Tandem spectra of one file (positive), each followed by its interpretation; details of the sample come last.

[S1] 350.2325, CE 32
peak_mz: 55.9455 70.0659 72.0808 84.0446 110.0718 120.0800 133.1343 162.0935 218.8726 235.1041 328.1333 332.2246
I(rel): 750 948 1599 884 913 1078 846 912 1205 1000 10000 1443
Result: Main product ions: 120.0800 C8H10N+, 72.0808 C4H10N+, 70.0659 C4H8N+. Best ion formula, uncertain: C20H32NO4+. Much of the strong signal is not assigned to this ion. The spectrum may be mixed. Elutes at 6.7 min.

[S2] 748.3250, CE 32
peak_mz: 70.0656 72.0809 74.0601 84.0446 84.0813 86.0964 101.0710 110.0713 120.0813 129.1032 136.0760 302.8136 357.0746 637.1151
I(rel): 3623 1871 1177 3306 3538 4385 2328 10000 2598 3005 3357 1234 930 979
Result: Fragments with one fitting formula: 110.0713 C5H8N3+, 86.0964 C5H12N+, 70.0656 C4H8N+. Commonly read as 110.0713 (histidine immonium), 86.0964 (leucine or isoleucine immonium), 70.0656 (proline immonium), though other structures fit. No confident formula. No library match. The spectrum may be mixed. Elutes at 6.8 min.

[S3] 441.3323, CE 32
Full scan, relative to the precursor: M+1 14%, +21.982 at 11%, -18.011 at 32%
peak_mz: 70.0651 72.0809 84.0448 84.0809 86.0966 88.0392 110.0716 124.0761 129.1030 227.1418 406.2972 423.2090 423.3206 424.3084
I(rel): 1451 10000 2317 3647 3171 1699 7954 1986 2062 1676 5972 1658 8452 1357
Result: Fragments with one fitting formula: 110.0716 C5H8N3+, 84.0809 C5H10N+, 72.0809 C4H10N+. Commonly read as 110.0716 (histidine immonium), 84.0809 (lysine or pipecolate immonium), though other structures fit. No confident formula. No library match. Elutes at 6.8 min.

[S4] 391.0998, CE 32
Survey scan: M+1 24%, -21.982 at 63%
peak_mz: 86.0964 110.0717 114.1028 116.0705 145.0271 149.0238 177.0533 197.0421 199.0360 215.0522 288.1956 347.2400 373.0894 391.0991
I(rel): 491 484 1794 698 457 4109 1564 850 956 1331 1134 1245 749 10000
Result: Neutral losses: H2O to 373.0894. Fragments with one fitting formula: 116.0705 C5H10NO2+, 114.1028 C5H12N3+, 86.0964 C5H12N+. No confident formula. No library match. Elutes at 6.8 min.

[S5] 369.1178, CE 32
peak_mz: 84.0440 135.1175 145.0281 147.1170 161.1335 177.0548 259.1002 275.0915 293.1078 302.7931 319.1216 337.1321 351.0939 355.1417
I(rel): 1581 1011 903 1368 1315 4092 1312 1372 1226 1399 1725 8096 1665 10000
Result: Fragments with one fitting formula: 147.1170 C11H15+, 84.0440 C4H6NO+. Commonly read as 84.0440 (glutamate or glutamine fragment), though other structures fit. No confident formula. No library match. The spectrum may be mixed. Elutes at 6.9 min.

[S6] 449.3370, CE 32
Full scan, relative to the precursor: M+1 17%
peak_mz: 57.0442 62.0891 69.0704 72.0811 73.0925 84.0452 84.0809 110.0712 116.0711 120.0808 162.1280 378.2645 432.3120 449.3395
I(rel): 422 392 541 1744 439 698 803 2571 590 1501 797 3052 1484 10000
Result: Fragments with one fitting formula: 120.0808 C8H10N+, 110.0712 C5H8N3+, 72.0811 C4H10N+. Commonly read as 120.0808 (phenylalanine immonium), 110.0712 (histidine immonium), though other structures fit. No confident formula. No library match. Elutes at 6.9 min.

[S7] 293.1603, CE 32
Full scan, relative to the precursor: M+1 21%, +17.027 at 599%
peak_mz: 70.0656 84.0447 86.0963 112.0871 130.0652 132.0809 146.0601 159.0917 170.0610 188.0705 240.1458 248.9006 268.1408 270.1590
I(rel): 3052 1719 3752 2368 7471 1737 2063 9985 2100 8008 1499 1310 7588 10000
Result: Main product ions: 188.0705 C11H10NO2+, 159.0917 C10H11N2+. Best ion formula, uncertain: C14H21N4O3+. Estimated probability 0.64. Elutes at 6.9 min.
Possible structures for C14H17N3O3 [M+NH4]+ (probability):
- 34% Alanyl-tryptophan, CC(N)C(=O)NC(Cc1c[nH]c2ccccc12)C(=O)O
- 66% other

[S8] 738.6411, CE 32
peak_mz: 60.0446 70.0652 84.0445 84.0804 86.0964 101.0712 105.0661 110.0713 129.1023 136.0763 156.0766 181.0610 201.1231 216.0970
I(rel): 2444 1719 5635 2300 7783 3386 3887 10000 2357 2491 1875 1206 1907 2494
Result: Fragments with one fitting formula: 110.0713 C5H8N3+, 86.0964 C5H12N+, 84.0445 C4H6NO+. Commonly read as 110.0713 (histidine immonium), 86.0964 (leucine or isoleucine immonium), 84.0445 (glutamate or glutamine fragment), though other structures fit. No confident formula. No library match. The spectrum may be mixed. Elutes at 6.9 min.

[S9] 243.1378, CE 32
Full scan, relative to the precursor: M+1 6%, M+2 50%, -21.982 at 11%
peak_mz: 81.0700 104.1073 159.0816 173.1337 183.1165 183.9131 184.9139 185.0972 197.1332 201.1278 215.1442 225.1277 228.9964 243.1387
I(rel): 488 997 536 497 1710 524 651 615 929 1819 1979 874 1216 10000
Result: Neutral losses: H2O to 225.1277, C2H2O to 201.1278, CH2O2 to 197.1332, C2H4O2 to 183.1165. Composition C16H19O2+; not identified further. May be an in-source fragment. Elutes at 6.9 min.

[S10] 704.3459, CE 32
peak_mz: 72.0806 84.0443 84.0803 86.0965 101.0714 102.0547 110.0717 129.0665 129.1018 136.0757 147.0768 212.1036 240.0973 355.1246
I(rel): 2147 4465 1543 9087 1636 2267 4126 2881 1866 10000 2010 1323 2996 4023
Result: Likely formula C29H49N7O13 ([M+H]+, ion C29H50N7O13+). A better scan would help confirm this. Estimated probability 0.92. The spectrum may be mixed. Elutes at 6.9 min.

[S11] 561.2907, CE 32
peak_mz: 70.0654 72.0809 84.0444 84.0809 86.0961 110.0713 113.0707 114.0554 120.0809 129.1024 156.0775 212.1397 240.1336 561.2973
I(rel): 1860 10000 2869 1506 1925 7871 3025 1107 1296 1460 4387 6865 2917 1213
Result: Fragments with one fitting formula: 113.0707 C5H9N2O+, 110.0713 C5H8N3+, 72.0809 C4H10N+. Commonly read as 110.0713 (histidine immonium), though other structures fit. No confident formula. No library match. The spectrum may be mixed. Elutes at 6.9 min.

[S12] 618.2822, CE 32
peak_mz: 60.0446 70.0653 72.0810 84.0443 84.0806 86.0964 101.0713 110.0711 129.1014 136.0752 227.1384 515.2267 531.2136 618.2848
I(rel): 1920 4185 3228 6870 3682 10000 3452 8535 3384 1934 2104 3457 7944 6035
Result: Fragments with one fitting formula: 110.0711 C5H8N3+, 86.0964 C5H12N+, 84.0443 C4H6NO+. Commonly read as 110.0711 (histidine immonium), 86.0964 (leucine or isoleucine immonium), 84.0443 (glutamate or glutamine fragment), though other structures fit. No confident formula. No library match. The spectrum may be mixed. Elutes at 6.9 min.

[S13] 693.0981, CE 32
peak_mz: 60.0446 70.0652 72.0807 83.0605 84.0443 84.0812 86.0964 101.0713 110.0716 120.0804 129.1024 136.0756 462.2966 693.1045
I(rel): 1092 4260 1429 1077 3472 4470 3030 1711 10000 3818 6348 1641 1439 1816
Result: Fragments with one fitting formula: 129.1024 C6H13N2O+, 110.0716 C5H8N3+, 84.0812 C5H10N+. Commonly read as 110.0716 (histidine immonium), 84.0812 (lysine or pipecolate immonium), though other structures fit. No confident formula. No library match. The spectrum may be mixed. Elutes at 6.9 min.

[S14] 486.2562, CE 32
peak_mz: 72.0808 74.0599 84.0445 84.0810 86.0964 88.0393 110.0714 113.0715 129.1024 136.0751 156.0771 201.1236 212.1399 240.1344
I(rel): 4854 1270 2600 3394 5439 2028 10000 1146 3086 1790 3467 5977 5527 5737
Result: Best ion formula, uncertain: C21H36N5O8+. This spectrum alone may not be enough to confirm it. Estimated probability 0.76. The spectrum may be mixed. Elutes at 6.9 min.

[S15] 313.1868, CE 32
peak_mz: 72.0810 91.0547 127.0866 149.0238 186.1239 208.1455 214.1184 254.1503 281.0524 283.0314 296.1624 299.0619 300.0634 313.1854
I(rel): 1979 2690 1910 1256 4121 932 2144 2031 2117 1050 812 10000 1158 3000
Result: Fragments with one fitting formula: 127.0866 C6H11N2O+, 91.0547 C7H7+, 72.0810 C4H10N+. Commonly read as 91.0547 (benzyl or tropylium), though other structures fit. No confident formula. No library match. The spectrum may be mixed. Elutes at 7.0 min.

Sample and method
Species: Homo sapiens
MS platform: Thermo Q Exactive HF-X Orbitrap
Study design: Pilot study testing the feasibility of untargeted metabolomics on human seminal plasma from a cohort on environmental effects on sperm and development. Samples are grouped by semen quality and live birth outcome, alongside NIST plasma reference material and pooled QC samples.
Sample metadata: material: seminal plasma; clinical group: normal semen quality; birth outcome: Not-live birth; seminal quality: NSQ
Project: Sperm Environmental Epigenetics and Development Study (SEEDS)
